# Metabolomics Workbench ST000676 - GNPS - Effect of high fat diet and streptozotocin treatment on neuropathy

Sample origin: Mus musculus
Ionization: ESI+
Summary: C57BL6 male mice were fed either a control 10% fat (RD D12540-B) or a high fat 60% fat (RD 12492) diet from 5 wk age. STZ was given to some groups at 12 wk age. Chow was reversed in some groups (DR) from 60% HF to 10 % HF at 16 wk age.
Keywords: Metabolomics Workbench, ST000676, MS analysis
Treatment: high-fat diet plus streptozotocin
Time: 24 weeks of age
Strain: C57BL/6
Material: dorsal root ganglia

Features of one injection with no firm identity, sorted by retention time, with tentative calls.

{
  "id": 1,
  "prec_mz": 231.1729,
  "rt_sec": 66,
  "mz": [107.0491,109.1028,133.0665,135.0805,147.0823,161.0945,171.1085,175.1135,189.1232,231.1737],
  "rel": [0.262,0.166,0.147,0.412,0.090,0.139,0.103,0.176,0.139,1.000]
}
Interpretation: Best ion formula, uncertain: C16H23O+. This scan alone may not settle the call.

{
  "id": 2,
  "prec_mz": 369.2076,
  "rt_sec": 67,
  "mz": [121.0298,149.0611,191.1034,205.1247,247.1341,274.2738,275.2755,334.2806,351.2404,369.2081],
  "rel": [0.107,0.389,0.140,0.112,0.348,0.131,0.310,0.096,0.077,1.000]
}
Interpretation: Best ion formula, uncertain: C23H29O4+. This scan alone may not settle the call.

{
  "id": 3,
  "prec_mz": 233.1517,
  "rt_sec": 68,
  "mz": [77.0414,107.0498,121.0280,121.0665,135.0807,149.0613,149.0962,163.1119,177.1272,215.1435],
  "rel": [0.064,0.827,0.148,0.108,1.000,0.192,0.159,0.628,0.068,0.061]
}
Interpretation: Best ion formula, uncertain: C15H21O2+. This scan alone may not settle the call.
Peak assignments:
  107.0498 C7H7O+
  121.0280 C7H5O2+
  135.0807 C9H11O+ (C6H10O lost)
  149.0962 C10H13O+ (C5H8O lost)
  163.1119 C11H15O+ (C4H6O lost)
  177.1272 C12H17O+ (C3H4O lost)
  215.1435 C15H19O+ (H2O lost)
Candidates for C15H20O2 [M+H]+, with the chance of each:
  Anthracophyllone, CC1CCC(=O)C2=CC(=O)C3C(C3(C)C)C21C (0.10)
  something else (0.90)

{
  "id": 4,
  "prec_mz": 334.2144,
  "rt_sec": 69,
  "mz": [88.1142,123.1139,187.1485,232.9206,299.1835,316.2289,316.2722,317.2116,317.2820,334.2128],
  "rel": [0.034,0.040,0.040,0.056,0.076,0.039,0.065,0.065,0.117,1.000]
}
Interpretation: No confident match or formula.

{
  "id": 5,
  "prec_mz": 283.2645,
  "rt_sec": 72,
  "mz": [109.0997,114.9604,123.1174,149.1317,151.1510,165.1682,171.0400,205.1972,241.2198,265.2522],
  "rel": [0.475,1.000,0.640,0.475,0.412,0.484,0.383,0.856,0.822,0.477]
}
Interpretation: Best ion formula, uncertain: C18H35O2+. This scan alone may not settle the call.

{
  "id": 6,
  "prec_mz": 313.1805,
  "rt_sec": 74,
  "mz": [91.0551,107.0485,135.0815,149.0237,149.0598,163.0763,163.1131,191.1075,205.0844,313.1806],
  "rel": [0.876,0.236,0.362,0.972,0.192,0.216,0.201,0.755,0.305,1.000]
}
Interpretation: Likely formula C20H24O3 ([M+H]+, ion C20H25O3+).
Peak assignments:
  91.0551 C7H7+
  107.0485 C7H7O+
  135.0815 C9H11O+
  149.0237 C8H5O3+
  149.0598 C9H9O2+
  163.0763 C10H11O2+
  191.1075 C12H15O2+
  313.1806 C20H25O3+ (precursor)

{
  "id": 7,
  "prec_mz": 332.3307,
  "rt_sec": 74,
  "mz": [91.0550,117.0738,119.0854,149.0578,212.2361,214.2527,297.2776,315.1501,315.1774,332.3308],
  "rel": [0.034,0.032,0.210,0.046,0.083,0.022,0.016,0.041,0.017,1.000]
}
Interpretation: Ion formula C23H42N+; adduct and structure open. This scan alone may not settle the call.
Peak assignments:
  91.0550 C7H7+
  119.0854 C9H11+
  214.2527 C14H32N+
  332.3308 C23H42N+ (precursor)

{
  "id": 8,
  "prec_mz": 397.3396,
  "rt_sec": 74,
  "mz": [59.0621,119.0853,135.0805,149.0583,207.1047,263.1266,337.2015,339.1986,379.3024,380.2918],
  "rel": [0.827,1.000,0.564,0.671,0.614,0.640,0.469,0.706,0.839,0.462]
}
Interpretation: Low-mass fragments fit 119.0853 C9H11+.
